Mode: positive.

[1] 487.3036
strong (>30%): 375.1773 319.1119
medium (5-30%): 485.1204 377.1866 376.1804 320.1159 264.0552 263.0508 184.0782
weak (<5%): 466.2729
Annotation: [M+H]+ of C29H43O4P; best candidate, uncertain: CC(C)(C)c1cc2c(c(C(C)(C)C)c1)OP(=O)(O)Oc1c(cc(C(C)(C)C)cc1C(C)(C)C)C2. (p = 0.58). It comes off at 7.7 min.
Candidates for C29H43O4P [M+H]+, with the chance of each: CC(C)(C)c1cc2c(c(C(C)(C)C)c1)OP(=O)(O)Oc1c(cc(C(C)(C)C)cc1C(C)(C)C)C2 (0.58); other (0.42)
Fragment ions: 375.1773 C21H28O4P+ (loss of C8H16); 319.1119 C17H20O4P+ (loss of C12H24)

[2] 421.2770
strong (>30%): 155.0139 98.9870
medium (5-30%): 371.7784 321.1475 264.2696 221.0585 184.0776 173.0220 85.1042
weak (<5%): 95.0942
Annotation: Tentative composition C21H42O6P+. This scan alone may not settle the call. It comes off at 7.7 min.

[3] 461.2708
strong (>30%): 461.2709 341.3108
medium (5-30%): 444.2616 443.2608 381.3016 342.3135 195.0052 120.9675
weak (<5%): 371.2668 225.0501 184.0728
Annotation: Ion formula C21H43NaO7P+; adduct and structure open. It comes off at 7.8 min.

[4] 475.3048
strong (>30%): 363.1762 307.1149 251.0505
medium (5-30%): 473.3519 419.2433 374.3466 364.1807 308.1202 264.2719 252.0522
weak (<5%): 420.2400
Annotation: C28H44O4P+; most likely C28H43O4P as [M+H]+. No structure assigned. It comes off at 7.9 min.

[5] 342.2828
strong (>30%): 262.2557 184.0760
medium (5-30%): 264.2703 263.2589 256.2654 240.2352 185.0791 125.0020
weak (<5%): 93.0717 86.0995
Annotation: Candidate ion formulas, none certain: C23H36NO+ (69% of fragment height); C20H40NOS+ (69% of fragment height). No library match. It comes off at 8.1 min.

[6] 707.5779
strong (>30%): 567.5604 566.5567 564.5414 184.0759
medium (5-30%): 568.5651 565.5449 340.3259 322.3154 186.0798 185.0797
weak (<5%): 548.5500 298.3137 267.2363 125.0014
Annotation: Tentative composition C38H80N2O7P+. This scan alone may not settle the call. (p = 0.70). It comes off at 8.1 min.
Fragment ions: 566.5567 C36H72NO3+ (loss of C2H8NO4P); 564.5414 C36H70NO3+ (loss of C2H10NO4P); 340.3259 C21H42NO2+; 322.3154 C21H40NO+; 125.0014 C2H6O4P+

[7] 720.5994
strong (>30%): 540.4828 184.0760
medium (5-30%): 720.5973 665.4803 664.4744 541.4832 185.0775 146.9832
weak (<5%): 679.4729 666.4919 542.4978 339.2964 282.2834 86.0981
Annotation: C40H83NO7P+; most likely C40H82NO7P as [M+H]+. No structure assigned. This scan alone may not settle the call. (p = 0.81). It comes off at 8.2 min.
Fragment ions: 720.5973 C40H83NO7P+ (precursor); 146.9832 C4H4O4P+

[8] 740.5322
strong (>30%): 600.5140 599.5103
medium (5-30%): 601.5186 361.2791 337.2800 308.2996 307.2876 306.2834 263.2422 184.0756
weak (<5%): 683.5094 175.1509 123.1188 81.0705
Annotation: Ion formula C41H75NO8P+; adduct and structure open. This scan alone may not settle the call. (p = 0.94). It comes off at 8.3 min.
Fragment ions: 599.5103 C39H67O4+ (loss of C2H8NO4P); 308.2996 C20H38NO+; 306.2834 C20H36NO+

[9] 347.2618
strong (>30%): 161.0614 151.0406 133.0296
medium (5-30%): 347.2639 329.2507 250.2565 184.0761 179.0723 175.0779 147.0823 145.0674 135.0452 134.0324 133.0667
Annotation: Tentatively Ginkgolic acid, CCCCCCC=CCCCCCCCc1cccc(O)c1C(=O)O or a related isomer (C22H34O3, [M+H]+). (p = 0.62). It comes off at 8.7 min.
Candidates for C22H34O3 [M+H]+, with the chance of each: Ginkgolic acid, CCCCCCC=CCCCCCCCc1cccc(O)c1C(=O)O (0.62); other (0.38)
Fragment ions: 347.2639 C22H35O3+ (precursor); 329.2507 C22H33O2+ (loss of H2O); 179.0723 C10H11O3+ (loss of C12H24); 175.0779 C11H11O2+ (loss of C11H24O); 161.0614 C10H9O2+ (loss of C12H26O); 151.0406 C8H7O3+ (loss of C14H28); 147.0823 C10H11O+; 135.0452 C8H7O2+; 133.0667 C9H9O+; 133.0296 C8H5O2+

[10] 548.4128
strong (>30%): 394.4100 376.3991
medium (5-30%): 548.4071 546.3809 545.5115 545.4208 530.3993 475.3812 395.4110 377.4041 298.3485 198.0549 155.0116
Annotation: Likely the lipid LPE O-24:2 (C29H58NO6P, [M+H]+). (p = 0.80). It comes off at 8.8 min.
Fragment ions: 548.4071 C29H59NO6P+ (precursor); 530.3993 C29H57NO5P+ (loss of H2O); 394.4100 C26H52NO+ (loss of C3H7O5P); 376.3991 C26H50N+ (loss of C3H9O6P); 298.3485 C20H44N+; 155.0116 C3H8O5P+

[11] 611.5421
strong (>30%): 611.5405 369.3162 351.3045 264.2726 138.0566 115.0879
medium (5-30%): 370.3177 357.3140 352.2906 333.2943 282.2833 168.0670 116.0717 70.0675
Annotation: Tentative composition C36H71N2O5+. (p = 0.69). It comes off at 9.0 min.
Candidates for C36H70N2O5 [M+H]+, with the chance of each: CCCCCCCCCCCCCC(CC(=O)NC(CCCN)C(=O)O)OC(=O)CCCCCCCCCCCC(C)C (in silico) (0.08); CC(C)CCCCCCCCCCCC(=O)OC(CCCCCCCCCCC(C)C)CC(=O)NC(CCCN)C(=O)O (in silico) (0.06); other (0.86)
Fragment ions: 611.5405 C36H71N2O5+ (precursor); 369.3162 C21H41N2O3+; 357.3140 C20H41N2O3+; 351.3045 C21H39N2O2+; 333.2943 C21H37N2O+; 282.2833 C18H36NO+; 264.2726 C18H34N+; 168.0670 C8H10NO3+; 138.0566 C7H8NO2+; 116.0717 C5H10NO2+; 115.0879 C5H11N2O+

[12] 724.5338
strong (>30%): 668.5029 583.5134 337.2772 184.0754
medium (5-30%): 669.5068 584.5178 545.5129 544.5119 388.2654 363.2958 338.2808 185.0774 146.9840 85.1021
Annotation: Tentative composition C41H75NO7P+. This scan alone may not settle the call. (p = 0.75). It comes off at 9.1 min.
Fragment ions: 668.5029 C38H71NO6P+ (loss of C3H4O); 583.5134 C39H67O3+ (loss of C2H8NO4P); 544.5119 C36H66NO2+ (loss of C5H9O5P); 337.2772 C21H37O3+; 146.9840 C4H4O4P+; 85.1021 C6H13+

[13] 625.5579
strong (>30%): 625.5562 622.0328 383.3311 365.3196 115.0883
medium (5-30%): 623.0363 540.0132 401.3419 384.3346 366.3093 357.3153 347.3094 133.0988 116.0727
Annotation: C37H73N2O5+; most likely C37H72N2O5 as [M+H]+. No structure assigned. (p = 0.99). It comes off at 9.1 min.
Candidates for C37H72N2O5 [M+H]+, with the chance of each: Ornithine-containing lipid, CC(C)CCCCCCCCCCCC(=O)OC(CCCCCCCCCCCC(C)C)CC(=O)NC(CCCN)C(=O)O (0.15); CCCCCCCCCCCCCCC(CC(=O)NC(CCCN)C(=O)O)OC(=O)CCCCCCCCCCCC(C)C (in silico) (0.03); other (0.82)
Fragment ions: 625.5562 C37H73N2O5+ (precursor); 401.3419 C22H45N2O4+; 383.3311 C22H43N2O3+; 365.3196 C22H41N2O2+; 357.3153 C20H41N2O3+; 133.0988 C5H13N2O2+; 116.0727 C5H10NO2+; 115.0883 C5H11N2O+

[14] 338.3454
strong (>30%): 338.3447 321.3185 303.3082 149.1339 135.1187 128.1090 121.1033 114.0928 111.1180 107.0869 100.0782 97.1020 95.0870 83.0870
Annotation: A weak lead: FA 22:1 amide, C22H43NO, [M+H]+. (p = 0.98). It comes off at 9.2 min.
Fragment ions: 338.3447 C22H44NO+ (precursor); 321.3185 C22H41O+ (loss of NH3); 303.3082 C22H39+ (loss of H2O + NH3); 149.1339 C11H17+ (loss of C11H27NO); 135.1187 C10H15+; 128.1090 C7H14NO+; 121.1033 C9H13+; 114.0928 C6H12NO+; 111.1180 C8H15+; 107.0869 C8H11+; 97.1020 C7H13+; 95.0870 C7H11+; 83.0870 C6H11+

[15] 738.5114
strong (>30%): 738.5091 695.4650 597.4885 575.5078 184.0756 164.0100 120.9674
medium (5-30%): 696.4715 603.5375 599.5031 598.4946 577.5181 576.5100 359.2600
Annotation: Tentative composition C39H74NNaO8P+. This scan alone may not settle the call. (p = 0.71). It comes off at 9.5 min.
Fragment ions: 738.5091 C39H74NNaO8P+ (precursor); 695.4650 C37H69NaO8P+ (loss of C2H5N); 603.5375 C37H72NaO4+ (loss of C2H2NO4P); 599.5031 C37H68NaO4+ (loss of C2H6NO4P); 597.4885 C37H66NaO4+ (loss of C2H8NO4P); 120.9674 C2H2O4P+

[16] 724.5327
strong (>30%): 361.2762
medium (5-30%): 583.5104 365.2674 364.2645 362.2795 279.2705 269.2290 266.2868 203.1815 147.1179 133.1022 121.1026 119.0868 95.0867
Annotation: A weak lead: PE O-36:5, C41H74NO7P, [M+H]+. (p = 0.55). It comes off at 9.7 min.
Fragment ions: 583.5104 C39H67O3+ (loss of C2H8NO4P); 361.2762 C23H37O3+; 279.2705 C19H35O+; 269.2290 C20H29+; 266.2868 C18H36N+; 203.1815 C15H23+; 147.1179 C11H15+; 133.1022 C10H13+; 121.1026 C9H13+; 119.0868 C9H11+; 95.0867 C7H11+

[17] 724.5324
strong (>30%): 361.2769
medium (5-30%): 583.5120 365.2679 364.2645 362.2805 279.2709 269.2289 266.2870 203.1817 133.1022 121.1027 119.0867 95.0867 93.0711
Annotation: A weak lead: PE O-36:5, C41H74NO7P, [M+H]+. (p = 0.55). It comes off at 9.7 min.
Fragment ions: 583.5120 C39H67O3+ (loss of C2H8NO4P); 361.2769 C23H37O3+; 279.2709 C19H35O+; 269.2289 C20H29+; 266.2870 C18H36N+; 203.1817 C15H23+; 133.1022 C10H13+; 121.1027 C9H13+; 119.0867 C9H11+; 95.0867 C7H11+; 93.0711 C7H9+

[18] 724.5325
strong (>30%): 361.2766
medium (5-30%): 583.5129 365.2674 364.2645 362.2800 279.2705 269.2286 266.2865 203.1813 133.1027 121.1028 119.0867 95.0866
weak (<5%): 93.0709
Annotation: A weak lead: PE O-36:5, C41H74NO7P, [M+H]+. (p = 0.55). It comes off at 9.7 min.
Fragment ions: 583.5129 C39H67O3+ (loss of C2H8NO4P); 361.2766 C23H37O3+; 279.2705 C19H35O+; 269.2286 C20H29+; 266.2865 C18H36N+; 203.1813 C15H23+; 133.1027 C10H13+; 121.1028 C9H13+; 119.0867 C9H11+; 95.0866 C7H11+; 93.0709 C7H9+

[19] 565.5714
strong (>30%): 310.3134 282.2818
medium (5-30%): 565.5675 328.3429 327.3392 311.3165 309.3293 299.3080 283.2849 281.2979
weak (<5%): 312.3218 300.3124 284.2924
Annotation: Tentatively N-[2-(hexadecanoylamino)ethyl]octadecanamide, CCCCCCCCCCCCCCCCCC(=O)NCCNC(=O)CCCCCCCCCCCCCCC or a related isomer (C36H72N2O2, [M+H]+). This scan alone may not settle the call. (p = 0.69). It comes off at 9.8 min.
Candidates for C36H72N2O2 [M+H]+, with the chance of each: N-[2-(hexadecanoylamino)ethyl]octadecanamide, CCCCCCCCCCCCCCCCCC(=O)NCCNC(=O)CCCCCCCCCCCCCCC (0.69); other (0.31)
Fragment ions: 565.5675 C36H73N2O2+ (precursor); 327.3392 C20H43N2O+; 310.3134 C20H40NO+; 309.3293 C20H41N2+; 299.3080 C18H39N2O+; 282.2818 C18H36NO+; 281.2979 C18H37N2+

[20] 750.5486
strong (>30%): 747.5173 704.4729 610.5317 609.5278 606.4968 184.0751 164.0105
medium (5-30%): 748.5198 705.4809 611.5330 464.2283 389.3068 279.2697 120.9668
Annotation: Tentative composition C43H77NO7P+. (p = 0.58). It comes off at 9.8 min.
Fragment ions: 610.5317 C37H73NO3P+ (loss of C6H4O4); 609.5278 C41H69O3+ (loss of C2H8NO4P); 389.3068 C25H41O3+; 279.2697 C19H35O+; 164.0105 C4H7NO4P+

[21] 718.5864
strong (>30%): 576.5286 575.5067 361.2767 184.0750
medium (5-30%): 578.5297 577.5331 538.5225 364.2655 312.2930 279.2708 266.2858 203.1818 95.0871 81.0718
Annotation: Precursor loses C6H12O6 to 538.5225. Candidate ion formulas, none certain: C40H80NO9+ (94% of fragment height). The first would be C40H79NO9 as [M+H]+. Under C40H80NO9+: peaks explained: 576.5286 C33H70NO6+, 575.5067 C37H67O4+, 538.5225 C34H68NO3+, 364.2655 C25H34NO+, 361.2767 C23H37O3+, 312.2930 C19H38NO2+, 279.2708 C19H35O+, 266.2858 C18H36N+, 203.1818 C15H23+, 184.0750 C12H10NO+, 95.0871 C7H11+, 81.0718 C6H9+. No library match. It comes off at 9.9 min.

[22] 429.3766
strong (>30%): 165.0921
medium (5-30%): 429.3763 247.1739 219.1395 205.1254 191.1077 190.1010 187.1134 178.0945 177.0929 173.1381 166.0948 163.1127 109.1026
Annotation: Ion formula C29H49O2+; adduct and structure open. This scan alone may not settle the call. (p = 0.92). It comes off at 9.9 min.
Candidates for C29H48O2 [M+H]+, with the chance of each: C=C(C)CCCC(C)CCCC(C)CCCC1(C)CCc2c(C)c(O)c(C)c(C)c2O1 (0.30); C=C(C)C(CCC(C)CCCC(C)C)CCC1(C)CCc2c(C)c(O)c(C)c(C)c2O1 (0.03); other (0.67)
Fragment ions: 429.3763 C29H49O2+ (precursor); 219.1395 C14H19O2+; 205.1254 C13H17O2+; 191.1077 C12H15O2+; 187.1134 C13H15O+; 177.0929 C11H13O2+; 165.0921 C10H13O2+; 163.1127 C11H15O+; 109.1026 C8H13+

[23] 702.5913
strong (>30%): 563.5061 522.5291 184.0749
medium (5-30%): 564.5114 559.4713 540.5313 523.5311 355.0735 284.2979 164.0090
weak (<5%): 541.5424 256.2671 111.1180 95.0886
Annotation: Precursor loses C6H12O6 to 522.5291. No confident formula. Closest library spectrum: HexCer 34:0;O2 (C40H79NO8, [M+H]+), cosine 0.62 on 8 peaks; too weak to name it. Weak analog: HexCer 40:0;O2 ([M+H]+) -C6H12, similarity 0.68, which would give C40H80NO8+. It comes off at 10.0 min.

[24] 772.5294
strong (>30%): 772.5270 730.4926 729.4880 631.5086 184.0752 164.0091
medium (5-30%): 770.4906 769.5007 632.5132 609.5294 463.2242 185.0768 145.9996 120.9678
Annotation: Tentative composition C43H76NNaO7P+. Likely class: Glycerophospholipids. (p = 0.69). It comes off at 10.1 min.
Fragment ions: 772.5270 C43H76NNaO7P+ (precursor); 729.4880 C41H71NaO7P+ (loss of C2H5N); 631.5086 C41H68NaO3+ (loss of C2H8NO4P); 164.0091 C2H8NNaO4P+; 120.9678 C2H2O4P+

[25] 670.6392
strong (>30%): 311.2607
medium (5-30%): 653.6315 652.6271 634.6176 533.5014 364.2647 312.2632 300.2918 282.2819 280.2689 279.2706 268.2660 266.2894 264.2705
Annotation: Tentative composition C41H84NO5+. (p = 0.84). It comes off at 10.3 min.
Fragment ions: 652.6271 C41H82NO4+ (loss of H2O); 634.6176 C41H80NO3+ (loss of 2 H2O); 311.2607 C19H35O3+; 300.2918 C18H38NO2+; 282.2819 C18H36NO+; 279.2706 C19H35O+; 268.2660 C17H34NO+; 264.2705 C18H34N+

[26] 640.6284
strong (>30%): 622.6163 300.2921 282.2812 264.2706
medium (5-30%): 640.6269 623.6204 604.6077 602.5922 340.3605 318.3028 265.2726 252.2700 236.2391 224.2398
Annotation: A weak lead: Cer 40:0;O3, C40H81NO4, [M+H]+. (p = 0.65). It comes off at 10.4 min.
Fragment ions: 640.6269 C40H82NO4+ (precursor); 622.6163 C40H80NO3+ (loss of H2O); 604.6077 C40H78NO2+ (loss of 2 H2O); 340.3605 C22H46NO+; 318.3028 C18H40NO3+; 300.2921 C18H38NO2+; 282.2812 C18H36NO+; 264.2706 C18H34N+; 252.2700 C17H34N+; 236.2391 C16H30N+; 224.2398 C15H30N+

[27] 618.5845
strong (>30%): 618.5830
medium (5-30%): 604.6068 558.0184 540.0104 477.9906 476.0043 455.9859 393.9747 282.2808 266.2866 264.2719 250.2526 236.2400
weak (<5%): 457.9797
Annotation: Ion formula C38H77NNaO3+; adduct and structure open. Another ion of the same compound would help confirm this. It comes off at 10.5 min.

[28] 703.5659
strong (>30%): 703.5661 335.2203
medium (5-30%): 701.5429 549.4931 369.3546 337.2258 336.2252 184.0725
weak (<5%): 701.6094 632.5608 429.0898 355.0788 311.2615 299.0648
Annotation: Tentative composition C45H76NaO4+. (p = 0.64). It comes off at 10.9 min.

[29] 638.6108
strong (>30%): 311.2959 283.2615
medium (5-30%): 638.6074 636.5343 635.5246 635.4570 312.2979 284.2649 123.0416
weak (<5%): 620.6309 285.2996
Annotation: Candidate ion formulas, none certain: C40H80NO4+ (43% of fragment height). Under C40H80NO4+: assigned ions: 311.2959 C20H39O2+, 283.2615 C18H35O2+. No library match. It comes off at 11.2 min.

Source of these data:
Organism: Homo sapiens
Instrument: maXis
Study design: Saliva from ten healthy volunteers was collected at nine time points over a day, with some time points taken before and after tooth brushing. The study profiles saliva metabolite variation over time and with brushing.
Treatment: after tooth brushing
Time: time point 9
Extract: methanol
Material: saliva
Study: SEED - Saliva Metabolomics
Tags: SEED, Saliva
Repository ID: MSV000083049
